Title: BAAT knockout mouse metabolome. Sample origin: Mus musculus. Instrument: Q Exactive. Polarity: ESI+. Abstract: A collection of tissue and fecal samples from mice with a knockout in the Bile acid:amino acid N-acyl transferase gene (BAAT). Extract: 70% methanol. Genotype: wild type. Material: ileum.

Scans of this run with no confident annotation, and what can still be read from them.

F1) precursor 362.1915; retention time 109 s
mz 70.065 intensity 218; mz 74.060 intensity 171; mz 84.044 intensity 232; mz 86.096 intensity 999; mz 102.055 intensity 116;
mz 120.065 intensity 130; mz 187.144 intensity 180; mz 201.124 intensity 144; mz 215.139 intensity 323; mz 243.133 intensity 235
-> [M+H]+ of C15H27N3O7; a weak lead is Leu-Thr-Glu, CC(C)CC(N)C(=O)NC(C(=O)NC(CCC(=O)O)C(=O)O)C(C)O or something close to it.
Fragment ions: 70.065: C4H8N+; 74.060: C3H8NO+; 84.044: C4H6NO+; 86.096: C5H12N+; 102.055: C4H8NO2+; 120.065: C4H10NO3+; 187.144: C9H19N2O2+; 201.124: C9H17N2O3+; 215.139: C10H19N2O3+; 243.133: C11H19N2O4+
Possible structures for C15H27N3O7 [M+H]+ (probability): Leu-Glu-Thr, CC(C)CC(N)C(=O)NC(CCC(=O)O)C(=O)NC(C(=O)O)C(C)O (0.09); Ile-Glu-Thr, CCC(C)C(N)C(=O)NC(CCC(=O)O)C(=O)NC(C(=O)O)C(C)O (0.05); Leu-Thr-Glu, CC(C)CC(N)C(=O)NC(C(=O)NC(CCC(=O)O)C(=O)O)C(C)O (0.04); not listed (0.82)

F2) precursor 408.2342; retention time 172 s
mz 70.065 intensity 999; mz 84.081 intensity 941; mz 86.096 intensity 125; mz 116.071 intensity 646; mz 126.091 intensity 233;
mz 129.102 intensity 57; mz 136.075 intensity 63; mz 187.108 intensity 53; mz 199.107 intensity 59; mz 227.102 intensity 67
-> Fragments with one fitting formula: 136.075 C8H10NO+, 129.102 C6H13N2O+, 126.091 C7H12NO+, 116.071 C5H10NO2+, 86.096 C5H12N+, 84.081 C5H10N+, 70.065 C4H8N+.

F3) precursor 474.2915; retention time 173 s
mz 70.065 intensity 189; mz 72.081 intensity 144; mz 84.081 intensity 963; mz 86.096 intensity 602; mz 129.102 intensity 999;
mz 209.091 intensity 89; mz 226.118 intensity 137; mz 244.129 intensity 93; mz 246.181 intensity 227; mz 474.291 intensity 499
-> Likely formula C21H39N5O7 ([M+H]+, ion C21H40N5O7+).
Fragment ions: 70.065: C4H8N+; 72.081: C4H10N+; 84.081: C5H10N+; 86.096: C5H12N+; 129.102: C6H13N2O+; 209.091: C10H13N2O3+; 226.118: C10H16N3O3+; 244.129: C10H18N3O4+; 246.181: C11H24N3O3+; 474.291: precursor
Possible structures for C21H39N5O7 [M+H]+ (probability): CC(C)CC(N)C(=O)NC(CC(=O)O)C(=O)NC(CCCCN)C(=O)NC(C(=O)O)C(C)C (in silico) (0.05); CC(C)CC(N)C(=O)NC(CC(=O)O)C(=O)NC(C(=O)NC(CCCCN)C(=O)O)C(C)C (in silico) (0.05); not listed (0.90)

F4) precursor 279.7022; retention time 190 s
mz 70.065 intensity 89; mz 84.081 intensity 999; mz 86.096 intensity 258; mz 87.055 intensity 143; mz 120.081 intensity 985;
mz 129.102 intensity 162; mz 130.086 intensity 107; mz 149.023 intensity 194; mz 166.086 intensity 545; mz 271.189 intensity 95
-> Fragments with one fitting formula: 70.065 C4H8N+.

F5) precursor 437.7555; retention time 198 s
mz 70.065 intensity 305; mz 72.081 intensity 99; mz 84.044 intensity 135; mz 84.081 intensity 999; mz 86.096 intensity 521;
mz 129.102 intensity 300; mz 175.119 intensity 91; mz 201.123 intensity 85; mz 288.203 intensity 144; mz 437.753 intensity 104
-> Fragments with one fitting formula: 129.102 C6H13N2O+, 86.096 C5H12N+, 84.081 C5H10N+, 84.044 C4H6NO+, 72.081 C4H10N+, 70.065 C4H8N+.

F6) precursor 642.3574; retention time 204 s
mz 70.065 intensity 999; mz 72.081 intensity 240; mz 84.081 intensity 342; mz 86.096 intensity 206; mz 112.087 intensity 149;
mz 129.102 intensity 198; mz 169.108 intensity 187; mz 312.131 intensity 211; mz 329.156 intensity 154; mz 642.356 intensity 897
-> Fragments with one fitting formula: 169.108 C7H13N4O+, 129.102 C6H13N2O+, 112.087 C5H10N3+, 86.096 C5H12N+, 84.081 C5H10N+, 72.081 C4H10N+, 70.065 C4H8N+.

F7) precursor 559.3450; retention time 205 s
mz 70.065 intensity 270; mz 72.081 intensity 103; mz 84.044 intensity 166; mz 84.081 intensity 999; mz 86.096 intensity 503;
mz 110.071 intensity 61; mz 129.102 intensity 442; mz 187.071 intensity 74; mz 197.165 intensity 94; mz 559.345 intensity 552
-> Tentative composition C25H47N6O8+.
Fragment ions: 70.065: C4H8N+; 72.081: C4H10N+; 84.044: C4H6NO+; 84.081: C5H10N+; 86.096: C5H12N+; 110.071: C5H8N3+; 129.102: C6H13N2O+; 187.071: C7H11N2O4+; 197.165: C11H21N2O+; 559.345: precursor

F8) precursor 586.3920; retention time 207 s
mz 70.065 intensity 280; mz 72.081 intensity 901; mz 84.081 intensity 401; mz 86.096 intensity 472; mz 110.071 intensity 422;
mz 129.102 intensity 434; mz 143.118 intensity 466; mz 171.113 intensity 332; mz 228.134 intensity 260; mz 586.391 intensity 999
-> [M+H]+ of C27H51N7O7; a weak lead is CCC(C)C(NC(=O)C(CC(C)C)NC(=O)CNC(=O)C(N)C(C)C)C(=O)NCC(=O)NC(CCCCN)C(=O)O or something close to it.
Fragment ions: 70.065: C4H8N+; 72.081: C4H10N+; 84.081: C5H10N+; 86.096: C5H12N+; 110.071: C5H8N3+; 129.102: C6H13N2O+; 143.118: C7H15N2O+; 171.113: C8H15N2O2+; 228.134: C10H18N3O3+; 586.391: precursor

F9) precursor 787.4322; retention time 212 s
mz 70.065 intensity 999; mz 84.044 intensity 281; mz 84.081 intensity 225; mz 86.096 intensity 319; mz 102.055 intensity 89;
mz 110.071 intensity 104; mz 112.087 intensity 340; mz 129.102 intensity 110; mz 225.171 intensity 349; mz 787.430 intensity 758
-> Fragments with one fitting formula: 129.102 C6H13N2O+, 112.087 C5H10N3+, 110.071 C5H8N3+, 102.055 C4H8NO2+, 86.096 C5H12N+, 84.081 C5H10N+, 84.044 C4H6NO+, 70.065 C4H8N+.

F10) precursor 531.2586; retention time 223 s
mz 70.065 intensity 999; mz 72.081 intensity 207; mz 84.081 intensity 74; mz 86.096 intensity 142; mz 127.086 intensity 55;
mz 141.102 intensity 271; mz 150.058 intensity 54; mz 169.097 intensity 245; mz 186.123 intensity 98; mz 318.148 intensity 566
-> Tentative composition C22H39N6O7S+.
Fragment ions: 70.065: C4H8N+; 72.081: C4H10N+; 84.081: C5H10N+; 86.096: C5H12N+; 127.086: C6H11N2O+; 141.102: C7H13N2O+; 150.058: C5H12NO2S+; 169.097: C8H13N2O2+; 186.123: C8H16N3O2+
Possible structures for C22H38N6O7S [M+H]+ (probability): CSCCC(NC(=O)C(C)NC(=O)C1CCCN1C(=O)C(NC(=O)C(N)CC(N)=O)C(C)C)C(=O)O (in silico) (0.17); not listed (0.83)

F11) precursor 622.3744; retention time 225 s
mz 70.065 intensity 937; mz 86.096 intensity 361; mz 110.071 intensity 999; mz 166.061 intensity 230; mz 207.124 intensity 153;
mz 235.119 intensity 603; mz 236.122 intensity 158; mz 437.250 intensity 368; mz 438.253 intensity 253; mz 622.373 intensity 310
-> Tentative composition C29H49N8O7+. The selected precursor is its M+1 isotope peak.

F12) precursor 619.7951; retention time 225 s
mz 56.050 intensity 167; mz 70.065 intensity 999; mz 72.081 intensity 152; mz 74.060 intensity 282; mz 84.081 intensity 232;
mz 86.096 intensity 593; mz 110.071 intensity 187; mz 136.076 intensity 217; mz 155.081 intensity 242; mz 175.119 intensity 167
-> Fragments with one fitting formula: 155.081 C7H11N2O2+, 136.076 C8H10NO+, 110.071 C5H8N3+, 86.096 C5H12N+, 84.081 C5H10N+, 74.060 C3H8NO+, 72.081 C4H10N+, 70.065 C4H8N+, 56.050 C3H6N+.

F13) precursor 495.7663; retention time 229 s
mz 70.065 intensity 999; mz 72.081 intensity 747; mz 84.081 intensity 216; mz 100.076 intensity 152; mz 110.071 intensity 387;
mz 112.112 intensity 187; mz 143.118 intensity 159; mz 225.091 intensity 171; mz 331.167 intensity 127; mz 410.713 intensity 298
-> Fragments with one fitting formula: 143.118 C7H15N2O+, 112.112 C7H14N+, 110.071 C5H8N3+, 100.076 C5H10NO+, 84.081 C5H10N+, 72.081 C4H10N+, 70.065 C4H8N+.

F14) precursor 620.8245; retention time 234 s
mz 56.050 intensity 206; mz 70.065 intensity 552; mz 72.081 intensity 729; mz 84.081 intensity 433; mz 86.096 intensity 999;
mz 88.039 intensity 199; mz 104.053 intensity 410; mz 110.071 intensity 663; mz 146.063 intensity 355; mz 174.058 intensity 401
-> Fragments with one fitting formula: 110.071 C5H8N3+, 88.039 C3H6NO2+, 86.096 C5H12N+, 84.081 C5H10N+, 72.081 C4H10N+, 70.065 C4H8N+, 56.050 C3H6N+.

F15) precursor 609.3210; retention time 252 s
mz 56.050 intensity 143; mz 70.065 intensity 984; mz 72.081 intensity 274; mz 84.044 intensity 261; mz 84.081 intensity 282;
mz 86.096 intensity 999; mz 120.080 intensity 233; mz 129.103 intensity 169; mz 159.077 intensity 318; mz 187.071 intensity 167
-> Tentative formulas, best first: C26H46N6NaO9+ (96% of fragment height); C27H49N2O13+ (93% of fragment height). Fragments with one fitting formula: 159.077 C6H11N2O3+, 129.103 C6H13N2O+, 120.080 C8H10N+, 86.096 C5H12N+, 84.081 C5H10N+, 84.044 C4H6NO+, 72.081 C4H10N+, 70.065 C4H8N+, 56.050 C3H6N+.

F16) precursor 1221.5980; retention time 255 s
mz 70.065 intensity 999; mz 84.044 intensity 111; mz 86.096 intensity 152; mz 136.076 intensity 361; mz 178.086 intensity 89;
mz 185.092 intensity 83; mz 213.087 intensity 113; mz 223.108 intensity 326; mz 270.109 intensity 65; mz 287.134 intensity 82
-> Fragments with one fitting formula: 136.076 C8H10NO+, 86.096 C5H12N+, 84.044 C4H6NO+, 70.065 C4H8N+.

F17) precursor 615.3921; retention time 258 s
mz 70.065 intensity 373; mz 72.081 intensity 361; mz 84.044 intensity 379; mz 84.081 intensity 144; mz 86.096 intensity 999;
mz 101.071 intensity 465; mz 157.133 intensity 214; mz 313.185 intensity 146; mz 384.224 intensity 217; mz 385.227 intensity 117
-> Likely formula C28H51N7O8 ([M+H]+, ion C28H52N7O8+). The selected precursor is its M+1 isotope peak.

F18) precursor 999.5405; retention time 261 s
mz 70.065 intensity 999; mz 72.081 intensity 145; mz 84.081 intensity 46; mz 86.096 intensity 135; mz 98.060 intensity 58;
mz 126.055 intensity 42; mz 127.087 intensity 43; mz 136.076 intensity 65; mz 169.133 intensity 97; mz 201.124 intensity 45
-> Fragments with one fitting formula: 169.133 C9H17N2O+, 136.076 C8H10NO+, 98.060 C5H8NO+, 86.096 C5H12N+, 72.081 C4H10N+, 70.065 C4H8N+.

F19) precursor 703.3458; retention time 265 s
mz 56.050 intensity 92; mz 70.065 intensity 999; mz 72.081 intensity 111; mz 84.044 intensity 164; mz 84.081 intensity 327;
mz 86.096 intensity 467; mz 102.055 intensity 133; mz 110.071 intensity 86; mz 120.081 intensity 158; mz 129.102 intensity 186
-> Fragments with one fitting formula: 129.102 C6H13N2O+, 120.081 C8H10N+, 110.071 C5H8N3+, 102.055 C4H8NO2+, 86.096 C5H12N+, 84.081 C5H10N+, 84.044 C4H6NO+, 72.081 C4H10N+, 70.065 C4H8N+, 56.050 C3H6N+.

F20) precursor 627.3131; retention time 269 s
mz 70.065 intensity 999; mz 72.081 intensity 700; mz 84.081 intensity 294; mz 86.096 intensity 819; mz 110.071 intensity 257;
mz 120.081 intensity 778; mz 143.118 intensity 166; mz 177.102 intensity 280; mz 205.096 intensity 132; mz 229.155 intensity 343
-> Tentative formulas, best first: C31H43N6O8+ (100% of fragment height). Fragments with one fitting formula: 143.118 C7H15N2O+, 120.081 C8H10N+, 110.071 C5H8N3+, 86.096 C5H12N+, 84.081 C5H10N+, 72.081 C4H10N+, 70.065 C4H8N+.

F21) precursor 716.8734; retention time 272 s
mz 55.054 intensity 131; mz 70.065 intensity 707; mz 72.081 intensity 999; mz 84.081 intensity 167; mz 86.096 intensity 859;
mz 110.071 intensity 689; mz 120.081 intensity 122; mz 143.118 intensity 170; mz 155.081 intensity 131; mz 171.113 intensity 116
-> Fragments with one fitting formula: 171.113 C8H15N2O2+, 155.081 C7H11N2O2+, 143.118 C7H15N2O+, 120.081 C8H10N+, 110.071 C5H8N3+, 86.096 C5H12N+, 84.081 C5H10N+, 72.081 C4H10N+, 70.065 C4H8N+, 55.054 C4H7+.

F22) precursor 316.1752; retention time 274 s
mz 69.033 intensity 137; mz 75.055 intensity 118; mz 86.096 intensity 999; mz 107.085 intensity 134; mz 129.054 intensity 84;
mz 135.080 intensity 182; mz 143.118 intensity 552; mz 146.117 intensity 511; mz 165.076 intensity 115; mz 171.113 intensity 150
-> The ion is C15H26NO6+. A better scan would help confirm this.
Fragment ions: 69.033: C4H5O+; 107.085: C8H11+; 129.054: C6H9O3+; 135.080: C9H11O+; 165.076: C6H13O5+

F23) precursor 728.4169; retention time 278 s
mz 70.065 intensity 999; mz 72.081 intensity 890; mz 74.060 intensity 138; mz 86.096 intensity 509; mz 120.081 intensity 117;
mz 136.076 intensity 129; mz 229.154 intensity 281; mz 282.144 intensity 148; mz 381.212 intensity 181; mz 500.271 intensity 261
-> Fragments with one fitting formula: 136.076 C8H10NO+, 120.081 C8H10N+, 86.096 C5H12N+, 74.060 C3H8NO+, 72.081 C4H10N+, 70.065 C4H8N+.

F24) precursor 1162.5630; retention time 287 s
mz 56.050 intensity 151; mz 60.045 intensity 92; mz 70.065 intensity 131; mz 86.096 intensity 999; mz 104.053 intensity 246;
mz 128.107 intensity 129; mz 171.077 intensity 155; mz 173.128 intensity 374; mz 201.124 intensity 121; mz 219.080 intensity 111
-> Fragments with one fitting formula: 173.128 C8H17N2O2+, 171.077 C7H11N2O3+, 128.107 C7H14NO+, 86.096 C5H12N+, 70.065 C4H8N+, 60.045 C2H6NO+, 56.050 C3H6N+.

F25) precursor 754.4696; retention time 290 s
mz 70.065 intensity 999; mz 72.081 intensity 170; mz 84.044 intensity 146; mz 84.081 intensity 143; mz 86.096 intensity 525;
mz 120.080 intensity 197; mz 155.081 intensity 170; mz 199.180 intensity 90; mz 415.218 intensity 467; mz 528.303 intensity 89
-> Likely formula C36H63N7O10 ([M+H]+, ion C36H64N7O10+). A better scan would help confirm this.
Fragment ions: 70.065: C4H8N+; 72.081: C4H10N+; 84.044: C4H6NO+; 84.081: C5H10N+; 86.096: C5H12N+; 120.080: C8H10N+; 155.081: C7H11N2O2+; 199.180: C11H23N2O+; 415.218: C18H31N4O7+; 528.303: C24H42N5O8+

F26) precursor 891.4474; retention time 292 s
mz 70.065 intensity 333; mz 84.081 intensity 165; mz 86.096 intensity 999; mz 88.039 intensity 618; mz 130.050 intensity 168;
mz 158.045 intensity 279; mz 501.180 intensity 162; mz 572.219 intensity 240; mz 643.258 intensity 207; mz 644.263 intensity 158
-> Fragments with one fitting formula: 158.045 C6H8NO4+, 130.050 C5H8NO3+, 88.039 C3H6NO2+, 86.096 C5H12N+, 84.081 C5H10N+, 70.065 C4H8N+.

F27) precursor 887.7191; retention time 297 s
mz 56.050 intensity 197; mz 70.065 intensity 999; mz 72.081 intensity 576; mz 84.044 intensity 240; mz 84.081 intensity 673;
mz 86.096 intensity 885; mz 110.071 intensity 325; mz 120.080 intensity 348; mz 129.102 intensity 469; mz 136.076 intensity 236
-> Fragments with one fitting formula: 136.076 C8H10NO+, 129.102 C6H13N2O+, 120.080 C8H10N+, 110.071 C5H8N3+, 86.096 C5H12N+, 84.081 C5H10N+, 84.044 C4H6NO+, 72.081 C4H10N+, 70.065 C4H8N+, 56.050 C3H6N+.

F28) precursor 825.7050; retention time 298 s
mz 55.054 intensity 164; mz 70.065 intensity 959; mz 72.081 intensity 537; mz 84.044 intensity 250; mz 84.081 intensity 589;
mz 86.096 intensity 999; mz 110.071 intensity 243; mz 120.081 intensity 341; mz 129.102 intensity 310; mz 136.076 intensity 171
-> Fragments with one fitting formula: 136.076 C8H10NO+, 129.102 C6H13N2O+, 120.081 C8H10N+, 110.071 C5H8N3+, 86.096 C5H12N+, 84.081 C5H10N+, 84.044 C4H6NO+, 72.081 C4H10N+, 70.065 C4H8N+, 55.054 C4H7+.

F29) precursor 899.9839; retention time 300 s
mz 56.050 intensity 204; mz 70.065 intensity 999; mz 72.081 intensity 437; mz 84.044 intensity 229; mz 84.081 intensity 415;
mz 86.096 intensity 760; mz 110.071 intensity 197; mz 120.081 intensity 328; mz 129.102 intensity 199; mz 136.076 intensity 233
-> Fragments with one fitting formula: 136.076 C8H10NO+, 129.102 C6H13N2O+, 120.081 C8H10N+, 110.071 C5H8N3+, 86.096 C5H12N+, 84.081 C5H10N+, 84.044 C4H6NO+, 72.081 C4H10N+, 70.065 C4H8N+, 56.050 C3H6N+.

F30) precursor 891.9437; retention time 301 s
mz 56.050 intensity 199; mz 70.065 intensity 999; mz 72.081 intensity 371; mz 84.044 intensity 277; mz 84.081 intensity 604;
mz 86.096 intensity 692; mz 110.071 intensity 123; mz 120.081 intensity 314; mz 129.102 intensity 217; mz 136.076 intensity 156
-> Fragments with one fitting formula: 136.076 C8H10NO+, 129.102 C6H13N2O+, 120.081 C8H10N+, 110.071 C5H8N3+, 86.096 C5H12N+, 84.081 C5H10N+, 84.044 C4H6NO+, 72.081 C4H10N+, 70.065 C4H8N+, 56.050 C3H6N+.

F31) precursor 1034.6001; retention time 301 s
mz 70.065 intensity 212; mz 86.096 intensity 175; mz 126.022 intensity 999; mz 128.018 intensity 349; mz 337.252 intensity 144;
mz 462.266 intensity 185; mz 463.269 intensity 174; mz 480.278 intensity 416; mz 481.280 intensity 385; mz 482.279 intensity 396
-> Fragments with one fitting formula: 86.096 C5H12N+, 70.065 C4H8N+.

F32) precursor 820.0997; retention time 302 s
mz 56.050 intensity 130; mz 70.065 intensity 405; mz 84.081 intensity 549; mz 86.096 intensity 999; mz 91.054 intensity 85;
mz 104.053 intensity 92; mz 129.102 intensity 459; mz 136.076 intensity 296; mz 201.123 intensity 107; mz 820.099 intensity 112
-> Fragments with one fitting formula: 136.076 C8H10NO+, 129.102 C6H13N2O+, 91.054 C7H7+, 86.096 C5H12N+, 84.081 C5H10N+, 70.065 C4H8N+, 56.050 C3H6N+.

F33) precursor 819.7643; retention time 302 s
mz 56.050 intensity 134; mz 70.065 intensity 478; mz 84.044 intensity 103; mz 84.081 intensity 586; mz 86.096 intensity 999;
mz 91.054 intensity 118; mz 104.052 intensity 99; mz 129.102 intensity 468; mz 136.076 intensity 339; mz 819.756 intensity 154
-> Fragments with one fitting formula: 136.076 C8H10NO+, 129.102 C6H13N2O+, 91.054 C7H7+, 86.096 C5H12N+, 84.081 C5H10N+, 84.044 C4H6NO+, 70.065 C4H8N+, 56.050 C3H6N+.

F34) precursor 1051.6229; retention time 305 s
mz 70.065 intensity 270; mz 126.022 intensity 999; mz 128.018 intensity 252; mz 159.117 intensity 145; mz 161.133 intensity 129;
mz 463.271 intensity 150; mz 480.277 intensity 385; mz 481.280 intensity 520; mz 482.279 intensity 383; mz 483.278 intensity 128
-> Fragments with one fitting formula: 159.117 C12H15+, 70.065 C4H8N+.
